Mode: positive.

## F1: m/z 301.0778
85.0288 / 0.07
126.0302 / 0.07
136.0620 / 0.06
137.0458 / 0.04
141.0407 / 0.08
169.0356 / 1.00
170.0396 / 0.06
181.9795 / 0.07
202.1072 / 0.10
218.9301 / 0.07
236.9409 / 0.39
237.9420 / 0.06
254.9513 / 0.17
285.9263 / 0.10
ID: Ion formula probably C10H13N4O7+. Estimated probability 0.58. It comes off at 0.5 min.
Peak formulas, by exact mass: 85.0288 C4H5O2+; 126.0302 C4H4N3O2+; 169.0356 C5H5N4O3+
Chance of each structure for C10H12N4O7 [M+H]+: O=c1[nH]c2c(=O)[nH]c(=O)n(C3OC(CO)C(O)C3O)c2[nH]1 0.22; O=c1[nH]c(=O)c2[nH]c(=O)n(C3OC(CO)C(O)C3O)c2[nH]1 0.13; O=c1[nH]c2[nH]c(=O)n(C3OC(CO)C(O)C3O)c(=O)c2[nH]1 0.06; Nc1nc2c(oc(=O)n2C2OC(CO)C(O)C2O)c(=O)[nH]1 0.03; something else 0.56

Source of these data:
Species: Mus musculus
Acquired on: Q Exactive
This injection: extract: methanol-water (1:1); method: C8 column, positive mode, Q Exactive; material: heart slices; latitude and longitude as deposited: 35.19 N, 97.44 W
Dataset: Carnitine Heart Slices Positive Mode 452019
